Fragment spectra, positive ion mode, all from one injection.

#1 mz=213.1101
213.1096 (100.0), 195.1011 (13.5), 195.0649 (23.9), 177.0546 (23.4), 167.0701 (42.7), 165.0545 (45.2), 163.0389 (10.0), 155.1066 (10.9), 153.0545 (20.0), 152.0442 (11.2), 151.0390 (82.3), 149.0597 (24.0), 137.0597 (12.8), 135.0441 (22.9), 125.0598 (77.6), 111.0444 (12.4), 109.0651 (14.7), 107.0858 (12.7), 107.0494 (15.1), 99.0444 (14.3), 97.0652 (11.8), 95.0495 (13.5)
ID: Tentative composition C9H18NaO4+. The call may need more than this one scan. Retention 55 s.

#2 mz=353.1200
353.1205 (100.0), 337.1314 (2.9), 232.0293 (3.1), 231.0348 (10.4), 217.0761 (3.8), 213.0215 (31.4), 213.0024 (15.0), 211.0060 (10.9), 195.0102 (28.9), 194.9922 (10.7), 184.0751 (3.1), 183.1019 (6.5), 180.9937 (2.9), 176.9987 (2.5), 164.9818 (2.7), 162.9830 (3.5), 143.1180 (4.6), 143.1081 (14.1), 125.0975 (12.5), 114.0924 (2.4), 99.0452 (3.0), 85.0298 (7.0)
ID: Tentative composition C15H22NaO8+. A better scan would help confirm this. Retention 61 s.

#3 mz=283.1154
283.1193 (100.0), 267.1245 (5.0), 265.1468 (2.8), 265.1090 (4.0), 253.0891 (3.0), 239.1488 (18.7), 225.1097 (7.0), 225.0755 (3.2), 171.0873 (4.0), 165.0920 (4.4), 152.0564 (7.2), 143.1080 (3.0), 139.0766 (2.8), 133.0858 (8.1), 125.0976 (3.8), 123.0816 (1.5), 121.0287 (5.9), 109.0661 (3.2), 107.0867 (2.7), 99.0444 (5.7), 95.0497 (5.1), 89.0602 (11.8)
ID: Small ions: 171.0873 C6H11N4O2+, 99.0444 C5H7O2+, 95.0497 C6H7O+, 89.0602 C4H9O2+. Often a marker: 89.0602 (polyethylene glycol unit); isomers are possible. No confident formula. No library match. Retention 56 s.

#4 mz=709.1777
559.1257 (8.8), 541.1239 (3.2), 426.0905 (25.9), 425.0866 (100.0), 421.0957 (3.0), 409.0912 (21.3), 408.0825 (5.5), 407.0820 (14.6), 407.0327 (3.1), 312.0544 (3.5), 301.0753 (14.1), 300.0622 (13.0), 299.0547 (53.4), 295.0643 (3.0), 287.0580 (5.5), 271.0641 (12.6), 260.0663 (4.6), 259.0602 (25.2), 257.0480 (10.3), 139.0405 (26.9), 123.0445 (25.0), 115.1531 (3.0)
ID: Tentatively Epicatechin-(2alpha->7,4alpha->8)-epicatechin 3-arabinoside, Oc1cc(O)c2c(c1)OC1(c3ccc(O)c(O)c3)Oc3cc(O)c4c(c3C2C1OC1OCC(O)C(O)C1O)OC(c1ccc(O)c(O)c1)C(O)C4 or a related isomer (C35H32O16, [M+H]+). Retention 66 s.
Fragment ions: 559.1257: C30H23O11+ loss of C5H10O5; 425.0866: C22H17O9+; 409.0912: C22H17O8+; 407.0820: C15H19O13+; 300.0622: C16H12O6+•; 299.0547: C16H11O6+; 259.0602: C14H11O5+; 123.0445: C7H7O2+
Ranked candidates for C35H32O16 [M+H]+: Epicatechin-(2alpha->7,4alpha->8)-epicatechin 3-arabinoside, Oc1cc(O)c2c(c1)OC1(c3ccc(O)c(O)c3)Oc3cc(O)c4c(c3C2C1OC1OCC(O)C(O)C1O)OC(c1ccc(O)c(O)c1)C(O)C4, p=41%; Oc1cc(O)c2c(c1)OC1(c3ccc(O)c(O)c3)Oc3cc(O)c4c(c3C2C1O)OC(c1ccc(O)c(O)c1)C(OC1OCC(O)C(O)C1O)C4 (in silico), p=6%; other, p=53%

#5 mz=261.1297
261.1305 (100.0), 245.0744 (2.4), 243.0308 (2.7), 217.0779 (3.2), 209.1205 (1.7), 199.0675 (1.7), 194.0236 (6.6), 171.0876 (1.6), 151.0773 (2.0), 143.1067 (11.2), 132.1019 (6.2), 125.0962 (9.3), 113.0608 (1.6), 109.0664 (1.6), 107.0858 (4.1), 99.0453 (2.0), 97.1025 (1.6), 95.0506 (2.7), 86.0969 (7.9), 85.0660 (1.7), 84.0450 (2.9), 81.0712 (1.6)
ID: Small ions: 171.0876 C6H11N4O2+, 107.0858 C8H11+. No confident formula. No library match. Retention 64 s.

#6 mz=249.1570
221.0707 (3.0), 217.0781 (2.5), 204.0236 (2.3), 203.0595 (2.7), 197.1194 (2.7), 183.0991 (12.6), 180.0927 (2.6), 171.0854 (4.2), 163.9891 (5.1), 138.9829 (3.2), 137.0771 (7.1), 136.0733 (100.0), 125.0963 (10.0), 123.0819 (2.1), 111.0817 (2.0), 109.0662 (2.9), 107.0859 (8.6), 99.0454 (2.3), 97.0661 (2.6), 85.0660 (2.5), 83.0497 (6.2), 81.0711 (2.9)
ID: Tentative composition C12H22N2NaO2+. This ion alone may not settle the call. Retention 61 s.
Fragment ions: 136.0733: C6H11NNaO+ loss of C6H11NO; 107.0859: C8H11+ loss of C4H11N2NaO2; 83.0497: C5H7O+ loss of C7H15N2NaO

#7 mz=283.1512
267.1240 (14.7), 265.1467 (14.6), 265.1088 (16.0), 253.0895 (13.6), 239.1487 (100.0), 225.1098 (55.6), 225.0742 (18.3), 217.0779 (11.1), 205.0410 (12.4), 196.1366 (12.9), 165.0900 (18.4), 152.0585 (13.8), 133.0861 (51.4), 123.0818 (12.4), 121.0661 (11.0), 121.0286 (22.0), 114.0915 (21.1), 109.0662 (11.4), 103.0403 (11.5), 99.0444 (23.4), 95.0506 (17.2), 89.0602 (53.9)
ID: Small ions: 114.0915 C6H12NO+, 99.0444 C5H7O2+, 89.0602 C4H9O2+. Often a marker: 89.0602 (polyethylene glycol unit); isomers are possible. No confident formula. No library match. Retention 63 s.

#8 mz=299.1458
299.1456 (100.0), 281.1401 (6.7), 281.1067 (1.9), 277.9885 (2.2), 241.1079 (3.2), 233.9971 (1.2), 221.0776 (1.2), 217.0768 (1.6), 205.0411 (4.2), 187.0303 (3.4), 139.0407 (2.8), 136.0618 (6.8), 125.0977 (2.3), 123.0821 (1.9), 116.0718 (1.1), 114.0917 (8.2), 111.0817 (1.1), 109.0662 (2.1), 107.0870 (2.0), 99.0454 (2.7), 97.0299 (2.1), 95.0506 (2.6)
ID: Tentative composition C13H24NaO6+. A better scan would help confirm this. Retention 63 s.

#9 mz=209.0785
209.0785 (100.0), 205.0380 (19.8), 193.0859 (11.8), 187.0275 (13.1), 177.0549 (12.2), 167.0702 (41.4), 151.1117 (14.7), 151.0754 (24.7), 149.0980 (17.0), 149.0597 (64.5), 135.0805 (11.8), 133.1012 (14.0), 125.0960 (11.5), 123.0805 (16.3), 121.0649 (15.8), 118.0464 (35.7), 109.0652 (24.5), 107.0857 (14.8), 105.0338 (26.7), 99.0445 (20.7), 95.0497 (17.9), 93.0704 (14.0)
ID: Ion C9H14NaO4+, likely [M+Na]+ of C9H14O4; structure open. A better scan would help confirm this. Retention 59 s.
Fragment ions: 209.0785: C9H14NaO4+ precursor; 167.0702: C9H11O3+ loss of H3NaO; 151.0754: C9H11O2+ loss of H3NaO2; 149.0597: C9H9O2+ loss of H5NaO2; 121.0649: C8H9O+ loss of CH5NaO3; 109.0652: C7H9O+ loss of C2H5NaO3; 107.0857: C8H11+ loss of CH3NaO4; 105.0338: C7H5O+ loss of C2H9NaO3; 99.0445: C5H7O2+ loss of C4H7NaO2; 95.0497: C6H7O+ loss of C3H7NaO3; 93.0704: C7H9+ loss of C2H5NaO4

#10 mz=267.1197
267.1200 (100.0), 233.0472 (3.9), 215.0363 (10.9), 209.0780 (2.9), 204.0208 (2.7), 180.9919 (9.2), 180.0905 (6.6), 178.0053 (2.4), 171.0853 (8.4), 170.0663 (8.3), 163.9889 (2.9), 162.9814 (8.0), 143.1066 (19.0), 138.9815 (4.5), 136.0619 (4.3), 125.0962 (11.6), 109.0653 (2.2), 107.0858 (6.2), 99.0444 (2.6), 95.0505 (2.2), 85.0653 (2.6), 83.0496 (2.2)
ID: Tentative composition C12H20NaO5+. A better scan would help confirm this. Retention 62 s.

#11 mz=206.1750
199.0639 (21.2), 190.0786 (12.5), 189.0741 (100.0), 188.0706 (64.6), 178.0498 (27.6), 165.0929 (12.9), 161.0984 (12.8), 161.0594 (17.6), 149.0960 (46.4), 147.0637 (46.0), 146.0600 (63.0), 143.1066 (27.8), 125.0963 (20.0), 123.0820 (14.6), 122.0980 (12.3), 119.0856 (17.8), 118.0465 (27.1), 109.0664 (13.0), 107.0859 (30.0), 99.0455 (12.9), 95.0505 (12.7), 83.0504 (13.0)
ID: Tentative composition C10H24NO3+. Much of the strong signal is not assigned to this ion. Retention 56 s.

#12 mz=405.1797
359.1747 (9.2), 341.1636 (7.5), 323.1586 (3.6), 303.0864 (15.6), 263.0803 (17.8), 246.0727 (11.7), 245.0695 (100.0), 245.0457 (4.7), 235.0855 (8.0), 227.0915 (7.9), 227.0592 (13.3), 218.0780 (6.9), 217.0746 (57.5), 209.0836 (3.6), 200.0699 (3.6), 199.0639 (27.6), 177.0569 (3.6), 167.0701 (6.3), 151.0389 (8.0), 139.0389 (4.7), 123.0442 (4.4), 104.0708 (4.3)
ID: Formula candidates: C16H29N4O6S+, score 0.17. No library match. Retention 62 s.

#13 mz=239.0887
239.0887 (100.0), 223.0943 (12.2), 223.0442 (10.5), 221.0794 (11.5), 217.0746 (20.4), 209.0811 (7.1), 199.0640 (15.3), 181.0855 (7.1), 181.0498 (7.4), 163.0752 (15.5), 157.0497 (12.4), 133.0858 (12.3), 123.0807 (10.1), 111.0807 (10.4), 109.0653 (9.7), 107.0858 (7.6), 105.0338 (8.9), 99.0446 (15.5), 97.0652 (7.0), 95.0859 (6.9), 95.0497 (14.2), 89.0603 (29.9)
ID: Tentative composition C10H16NaO5+. A better scan would help confirm this. Retention 58 s.

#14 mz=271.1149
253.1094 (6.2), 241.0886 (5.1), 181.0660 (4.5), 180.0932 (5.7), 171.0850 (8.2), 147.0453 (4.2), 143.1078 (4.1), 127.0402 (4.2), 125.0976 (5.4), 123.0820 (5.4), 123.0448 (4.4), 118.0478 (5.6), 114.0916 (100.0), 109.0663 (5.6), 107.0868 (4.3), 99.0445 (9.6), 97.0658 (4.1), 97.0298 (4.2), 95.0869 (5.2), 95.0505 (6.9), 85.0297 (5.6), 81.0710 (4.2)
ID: Small ions: 114.0916 C6H12NO+, 99.0445 C5H7O2+. No confident formula. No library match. Retention 64 s.

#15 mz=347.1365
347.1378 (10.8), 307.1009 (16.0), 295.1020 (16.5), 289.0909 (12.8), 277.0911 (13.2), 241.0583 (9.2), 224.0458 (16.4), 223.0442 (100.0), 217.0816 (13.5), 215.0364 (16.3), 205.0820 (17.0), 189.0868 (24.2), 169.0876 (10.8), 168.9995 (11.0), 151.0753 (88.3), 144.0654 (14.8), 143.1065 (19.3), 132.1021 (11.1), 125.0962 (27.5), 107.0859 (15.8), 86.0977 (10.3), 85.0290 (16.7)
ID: Small ions: 144.0654 C6H10NO3+, 132.1021 C6H14NO2+, 107.0859 C8H11+, 85.0290 C4H5O2+. No confident formula. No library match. Retention 60 s.

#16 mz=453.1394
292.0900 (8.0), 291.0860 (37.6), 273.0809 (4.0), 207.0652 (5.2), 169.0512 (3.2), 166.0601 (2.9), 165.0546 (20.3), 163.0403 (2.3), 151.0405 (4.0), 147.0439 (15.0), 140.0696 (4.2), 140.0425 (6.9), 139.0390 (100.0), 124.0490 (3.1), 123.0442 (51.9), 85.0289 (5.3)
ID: Tentatively Catechin 7-O-glucopyranoside, OCC1OC(Oc2cc(O)c3c(c2)OC(c2ccc(O)c(O)c2)C(O)C3)C(O)C(O)C1O or a related isomer (C21H24O11, [M+H]+). Likely class: Flavonoids. Retention 63 s.
Fragment ions: 291.0860: C15H15O6+ loss of C6H10O5; 207.0652: C11H11O4+; 165.0546: C9H9O3+; 147.0439: C9H7O2+; 139.0390: C7H7O3+; 123.0442: C7H7O2+; 85.0289: C4H5O2+
Ranked candidates for C21H24O11 [M+H]+: Catechin 7-O-glucopyranoside, OCC1OC(Oc2cc(O)c3c(c2)OC(c2ccc(O)c(O)c2)C(O)C3)C(O)C(O)C1O, p=50%; Catechin-5-O-glucoside, OCC1OC(Oc2cc(O)cc3c2CC(O)C(c2ccc(O)c(O)c2)O3)C(O)C(O)C1O, p=17%; Catechin 4'-O-glucopyranoside, OCC1OC(Oc2ccc(C3Oc4cc(O)cc(O)c4CC3O)cc2O)C(O)C(O)C1O, p=7%; Catechin 3'-glucoside, OCC1OC(Oc2cc(C3Oc4cc(O)cc(O)c4CC3O)ccc2O)C(O)C(O)C1O, p=5%; other, p=21%

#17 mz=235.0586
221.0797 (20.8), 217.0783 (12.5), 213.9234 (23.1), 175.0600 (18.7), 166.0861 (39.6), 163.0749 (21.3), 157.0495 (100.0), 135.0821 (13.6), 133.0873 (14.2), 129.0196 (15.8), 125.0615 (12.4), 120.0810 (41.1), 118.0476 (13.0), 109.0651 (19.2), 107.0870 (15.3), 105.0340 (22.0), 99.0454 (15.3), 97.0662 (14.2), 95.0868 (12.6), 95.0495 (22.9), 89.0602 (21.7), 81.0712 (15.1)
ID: Small ions: 109.0651 C7H9O+, 95.0495 C6H7O+, 89.0602 C4H9O2+. Often a marker: 89.0602 (polyethylene glycol unit); isomers are possible. No confident formula. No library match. Retention 55 s.

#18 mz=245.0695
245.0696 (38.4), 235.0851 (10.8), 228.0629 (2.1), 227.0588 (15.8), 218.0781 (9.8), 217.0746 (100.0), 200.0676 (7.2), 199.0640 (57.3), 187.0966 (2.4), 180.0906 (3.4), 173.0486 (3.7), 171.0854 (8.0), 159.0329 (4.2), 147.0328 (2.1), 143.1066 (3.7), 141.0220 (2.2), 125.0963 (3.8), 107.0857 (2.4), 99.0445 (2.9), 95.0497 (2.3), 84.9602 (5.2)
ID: Likely metal adduct ion. Retention 57 s.

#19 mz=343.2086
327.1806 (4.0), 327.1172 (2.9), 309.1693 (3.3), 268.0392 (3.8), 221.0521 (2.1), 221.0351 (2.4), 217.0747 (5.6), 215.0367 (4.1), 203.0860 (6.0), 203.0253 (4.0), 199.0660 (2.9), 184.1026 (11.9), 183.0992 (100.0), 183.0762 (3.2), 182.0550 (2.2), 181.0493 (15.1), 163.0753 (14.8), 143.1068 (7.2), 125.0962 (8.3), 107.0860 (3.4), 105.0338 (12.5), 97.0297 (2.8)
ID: Tentative composition C16H32NaO6+. Retention 60 s.
Fragment ions: 183.0992: C8H16NaO3+ loss of C8H16O3; 163.0753: C10H11O2+ loss of C6H21NaO4; 143.1068: C8H15O2+; 105.0338: C7H5O+

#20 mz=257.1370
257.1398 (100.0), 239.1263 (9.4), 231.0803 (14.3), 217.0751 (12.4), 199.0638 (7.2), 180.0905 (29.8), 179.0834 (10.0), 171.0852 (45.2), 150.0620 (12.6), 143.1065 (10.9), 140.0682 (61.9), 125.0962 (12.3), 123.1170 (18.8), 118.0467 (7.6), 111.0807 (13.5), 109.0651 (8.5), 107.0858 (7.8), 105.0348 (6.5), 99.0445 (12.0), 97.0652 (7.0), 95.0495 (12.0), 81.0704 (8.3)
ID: Tentative composition C13H21O5+. The call may need more than this one scan. Retention 62 s.

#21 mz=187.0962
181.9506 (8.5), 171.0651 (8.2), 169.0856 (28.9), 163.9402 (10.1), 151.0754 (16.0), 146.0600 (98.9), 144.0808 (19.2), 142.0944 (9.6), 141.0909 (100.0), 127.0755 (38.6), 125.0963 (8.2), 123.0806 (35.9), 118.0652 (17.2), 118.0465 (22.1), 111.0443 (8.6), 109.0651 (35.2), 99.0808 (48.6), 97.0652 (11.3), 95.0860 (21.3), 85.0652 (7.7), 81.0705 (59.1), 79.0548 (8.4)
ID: Ion C9H15O4+, likely [M+H]+ of C9H14O4; structure open. Retention 56 s.
Fragment ions: 171.0651: C8H11O4+ loss of CH4; 169.0856: C9H13O3+ loss of H2O; 151.0754: C9H11O2+ loss of 2 H2O; 141.0909: C8H13O2+ loss of CH2O2; 127.0755: C7H11O2+ loss of C2H4O2; 111.0443: C6H7O2+ loss of C3H8O2; 109.0651: C7H9O+ loss of C2H6O3; 99.0808: C6H11O+ loss of C3H4O3; 97.0652: C6H9O+ loss of C3H6O3; 95.0860: C7H11+ loss of C2H4O4; 85.0652: C5H9O+ loss of C4H6O3; 81.0705: C6H9+ loss of C3H6O4; 79.0548: C6H7+ loss of C3H8O4

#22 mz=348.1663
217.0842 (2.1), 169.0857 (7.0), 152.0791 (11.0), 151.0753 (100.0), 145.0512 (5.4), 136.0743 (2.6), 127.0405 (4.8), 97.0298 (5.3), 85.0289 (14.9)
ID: Small ions: 145.0512 C7H5N4+, 85.0289 C4H5O2+. Formula candidates: C16H22N5O4+, score 0.38. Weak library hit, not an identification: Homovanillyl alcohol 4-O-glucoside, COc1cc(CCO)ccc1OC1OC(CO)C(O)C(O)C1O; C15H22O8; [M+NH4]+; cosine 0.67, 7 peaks. Retention 66 s.

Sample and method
Listed for the study as a whole: Homo sapiens, environmental samples
Acquired on: Orbitrap (Q-Exactive)
Preparation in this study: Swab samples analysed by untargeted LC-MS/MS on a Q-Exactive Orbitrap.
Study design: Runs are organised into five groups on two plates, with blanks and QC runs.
Material: swab
